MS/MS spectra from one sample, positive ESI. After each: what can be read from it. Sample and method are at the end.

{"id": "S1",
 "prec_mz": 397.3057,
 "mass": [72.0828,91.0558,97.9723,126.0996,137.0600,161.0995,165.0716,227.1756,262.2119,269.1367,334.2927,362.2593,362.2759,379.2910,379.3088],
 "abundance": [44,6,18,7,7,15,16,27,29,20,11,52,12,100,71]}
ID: Composition C22H41N2O4+; not identified further. A better scan would help confirm this. Retention 1333 s.

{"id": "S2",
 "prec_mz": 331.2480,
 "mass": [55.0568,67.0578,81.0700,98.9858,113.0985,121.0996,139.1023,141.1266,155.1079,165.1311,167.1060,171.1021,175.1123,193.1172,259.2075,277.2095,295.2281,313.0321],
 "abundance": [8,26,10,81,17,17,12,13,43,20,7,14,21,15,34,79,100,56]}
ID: Tentative composition C18H35O5+. A better scan would help confirm this. Retention 1335 s.

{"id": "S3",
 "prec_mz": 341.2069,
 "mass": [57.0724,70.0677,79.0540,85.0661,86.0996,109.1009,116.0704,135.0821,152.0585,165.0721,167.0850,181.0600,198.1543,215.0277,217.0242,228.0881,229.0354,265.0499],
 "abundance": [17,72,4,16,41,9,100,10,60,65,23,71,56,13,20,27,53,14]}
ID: Tentative composition C17H29N2O5+. A better scan would help confirm this. Retention 1335 s.

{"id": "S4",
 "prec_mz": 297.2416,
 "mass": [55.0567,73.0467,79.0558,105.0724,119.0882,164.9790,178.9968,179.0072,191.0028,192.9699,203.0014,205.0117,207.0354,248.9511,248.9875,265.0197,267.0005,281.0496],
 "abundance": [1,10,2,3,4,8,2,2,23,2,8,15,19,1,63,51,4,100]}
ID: Reads as siloxane background ion. (p = 0.95). Retention 1337 s.

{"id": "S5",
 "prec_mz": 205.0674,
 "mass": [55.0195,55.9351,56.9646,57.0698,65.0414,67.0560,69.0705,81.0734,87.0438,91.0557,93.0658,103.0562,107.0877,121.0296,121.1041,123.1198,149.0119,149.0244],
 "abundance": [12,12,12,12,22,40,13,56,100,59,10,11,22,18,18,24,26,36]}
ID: No confident match or formula. Retention 1338 s.

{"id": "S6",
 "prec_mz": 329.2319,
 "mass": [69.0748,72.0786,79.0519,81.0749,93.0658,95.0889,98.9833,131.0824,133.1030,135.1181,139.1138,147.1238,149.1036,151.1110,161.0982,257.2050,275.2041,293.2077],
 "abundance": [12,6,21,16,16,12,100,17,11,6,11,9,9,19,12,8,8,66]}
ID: Tentative composition C18H33O5+. Some main peaks are unassigned, so the spectrum may be mixed. Retention 1339 s.

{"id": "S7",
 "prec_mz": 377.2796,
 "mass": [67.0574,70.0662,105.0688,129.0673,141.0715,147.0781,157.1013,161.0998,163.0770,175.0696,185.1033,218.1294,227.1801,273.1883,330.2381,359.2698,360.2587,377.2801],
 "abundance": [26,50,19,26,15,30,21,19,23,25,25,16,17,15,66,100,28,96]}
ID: Mass differences fit H2O to 359.2698. By mass alone: 157.1013 C12H13+, 70.0662 C4H8N+. Retention 1339 s.

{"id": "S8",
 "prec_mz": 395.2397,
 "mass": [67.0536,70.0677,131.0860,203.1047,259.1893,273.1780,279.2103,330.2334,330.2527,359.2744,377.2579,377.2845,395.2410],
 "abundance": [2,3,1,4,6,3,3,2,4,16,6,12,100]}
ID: By mass alone: 131.0860 C10H11+, 67.0536 C5H7+. Retention 1339 s.

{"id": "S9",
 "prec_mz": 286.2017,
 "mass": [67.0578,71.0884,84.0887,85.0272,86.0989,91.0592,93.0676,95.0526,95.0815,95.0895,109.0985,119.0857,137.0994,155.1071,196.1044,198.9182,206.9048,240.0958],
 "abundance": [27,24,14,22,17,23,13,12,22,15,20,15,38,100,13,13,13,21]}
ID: Tentative composition C15H28NO4+. Some main peaks are unassigned, so the spectrum may be mixed. Retention 1342 s.

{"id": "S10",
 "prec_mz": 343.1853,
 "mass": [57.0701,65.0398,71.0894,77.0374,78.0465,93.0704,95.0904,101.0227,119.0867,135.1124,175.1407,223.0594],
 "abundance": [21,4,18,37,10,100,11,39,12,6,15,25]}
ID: By mass alone: 135.1124 C5H15N2O2+, 119.0867 C9H11+, 93.0704 C7H9+, 57.0701 C4H9+. Retention 1343 s.

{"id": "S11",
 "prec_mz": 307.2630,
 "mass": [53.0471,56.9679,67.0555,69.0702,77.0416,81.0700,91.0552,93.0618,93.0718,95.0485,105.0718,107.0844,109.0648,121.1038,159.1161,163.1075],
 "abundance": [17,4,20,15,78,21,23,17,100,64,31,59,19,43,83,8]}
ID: C20H35O2+; most likely C20H34O2 as [M+H]+. No structure assigned. Retention 1345 s.

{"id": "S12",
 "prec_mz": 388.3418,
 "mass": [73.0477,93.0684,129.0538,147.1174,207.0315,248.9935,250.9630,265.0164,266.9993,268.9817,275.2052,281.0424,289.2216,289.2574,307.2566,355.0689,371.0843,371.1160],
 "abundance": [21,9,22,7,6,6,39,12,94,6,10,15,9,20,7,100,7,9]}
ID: Reads as siloxane background ion. (p = 0.95). Retention 1345 s.

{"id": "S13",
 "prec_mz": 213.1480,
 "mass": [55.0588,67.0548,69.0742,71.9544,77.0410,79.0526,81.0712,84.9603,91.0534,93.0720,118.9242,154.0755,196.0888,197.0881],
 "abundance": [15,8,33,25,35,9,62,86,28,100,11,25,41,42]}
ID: Tentative composition C12H21O3+. Some main peaks are unassigned, so the spectrum may be mixed. Retention 1346 s.

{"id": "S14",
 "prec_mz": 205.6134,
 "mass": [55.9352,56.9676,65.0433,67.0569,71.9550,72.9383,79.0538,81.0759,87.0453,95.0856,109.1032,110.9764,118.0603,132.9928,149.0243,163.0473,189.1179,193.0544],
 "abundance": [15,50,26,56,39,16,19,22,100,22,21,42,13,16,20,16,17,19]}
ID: Unassigned. Retention 1351 s.

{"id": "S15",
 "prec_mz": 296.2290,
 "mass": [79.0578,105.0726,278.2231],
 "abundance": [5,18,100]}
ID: Tentative composition C18H31O3+. The selected precursor is its M+1 isotope peak. (p = 0.72). Retention 1351 s.

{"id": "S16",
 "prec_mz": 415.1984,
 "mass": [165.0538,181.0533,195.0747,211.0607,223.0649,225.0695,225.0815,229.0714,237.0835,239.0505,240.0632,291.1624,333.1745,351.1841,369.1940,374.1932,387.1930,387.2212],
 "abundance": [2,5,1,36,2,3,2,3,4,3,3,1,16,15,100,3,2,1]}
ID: Mass differences fit CH2O2 to 369.1940, CH2O2 + H2O to 351.1841. Formula candidates: C19H32N2O6P+ (score 0.26, explains 83%). Retention 1353 s.

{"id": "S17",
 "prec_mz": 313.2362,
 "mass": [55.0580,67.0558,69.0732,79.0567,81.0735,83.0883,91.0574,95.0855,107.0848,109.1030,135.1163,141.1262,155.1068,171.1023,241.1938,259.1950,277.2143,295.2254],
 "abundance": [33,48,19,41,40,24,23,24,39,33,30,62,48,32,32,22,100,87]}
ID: Composition C18H33O4+; not identified further. A better scan would help confirm this. Retention 1354 s.

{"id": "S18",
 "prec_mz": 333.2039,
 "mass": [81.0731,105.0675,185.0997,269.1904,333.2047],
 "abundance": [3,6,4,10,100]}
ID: Tentative composition C20H29O4+. Retention 1355 s.

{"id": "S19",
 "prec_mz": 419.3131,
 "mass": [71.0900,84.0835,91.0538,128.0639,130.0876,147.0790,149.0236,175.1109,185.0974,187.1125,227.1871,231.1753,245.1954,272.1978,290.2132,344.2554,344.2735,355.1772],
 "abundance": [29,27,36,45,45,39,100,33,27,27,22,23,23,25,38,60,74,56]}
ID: Tentative composition C26H43O4+. A better scan would help confirm this. Retention 1355 s.

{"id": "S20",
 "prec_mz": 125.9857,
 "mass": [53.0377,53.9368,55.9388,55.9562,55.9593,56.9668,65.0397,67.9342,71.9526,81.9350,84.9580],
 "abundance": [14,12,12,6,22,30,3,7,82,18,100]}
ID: Reads as inorganic or metal-containing ion. (p = 0.80). Retention 1356 s.

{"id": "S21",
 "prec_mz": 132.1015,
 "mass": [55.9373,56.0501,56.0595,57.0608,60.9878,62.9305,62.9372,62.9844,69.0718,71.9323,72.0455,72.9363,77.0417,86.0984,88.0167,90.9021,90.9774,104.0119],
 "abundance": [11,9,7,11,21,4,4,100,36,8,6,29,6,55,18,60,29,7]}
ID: Composition C6H14NO2+; not identified further. Some main peaks are unassigned, so the spectrum may be mixed. Retention 1356 s.

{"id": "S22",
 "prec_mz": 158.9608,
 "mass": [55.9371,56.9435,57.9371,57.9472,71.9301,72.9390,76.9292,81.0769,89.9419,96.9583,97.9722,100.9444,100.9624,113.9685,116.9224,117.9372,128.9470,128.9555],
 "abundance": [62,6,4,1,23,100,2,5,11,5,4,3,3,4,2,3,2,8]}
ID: Reads as inorganic or metal-containing ion. (p = 0.80). Retention 1357 s.

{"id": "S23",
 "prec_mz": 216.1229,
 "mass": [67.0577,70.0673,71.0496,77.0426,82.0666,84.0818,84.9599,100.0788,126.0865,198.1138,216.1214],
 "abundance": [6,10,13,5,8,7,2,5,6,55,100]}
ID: Mass differences fit H2O to 198.1138, C5H8O4 to 84.0818. Formula candidates: C10H18NO4+ (score 0.92, explains 45%). Top candidate: [M+H]+ of C10H17NO4. Assuming C10H18NO4+: assigned ions: 198.1138 C10H16NO3+, 84.0818 C5H10N+, 71.0496 C4H7O+. Retention 1357 s.

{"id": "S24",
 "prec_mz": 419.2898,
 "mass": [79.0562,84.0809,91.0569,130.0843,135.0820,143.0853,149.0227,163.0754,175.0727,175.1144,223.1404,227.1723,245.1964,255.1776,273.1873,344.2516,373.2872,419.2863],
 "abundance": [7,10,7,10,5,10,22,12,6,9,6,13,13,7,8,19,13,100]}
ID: Mass differences fit CH2O2 to 373.2872. By mass alone: 143.0853 C11H11+, 84.0809 C5H10N+. Retention 1357 s.

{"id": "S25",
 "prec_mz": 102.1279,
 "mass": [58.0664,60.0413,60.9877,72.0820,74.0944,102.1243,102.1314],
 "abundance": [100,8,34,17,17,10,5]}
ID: Composition C6H16N+; not identified further. A better scan would help confirm this. Retention 1359 s.

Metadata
Source given for the study: vinegar
Instrument: Agilent 5977B,  TripleTOF5600
This injection: material: commercial vinegar
Data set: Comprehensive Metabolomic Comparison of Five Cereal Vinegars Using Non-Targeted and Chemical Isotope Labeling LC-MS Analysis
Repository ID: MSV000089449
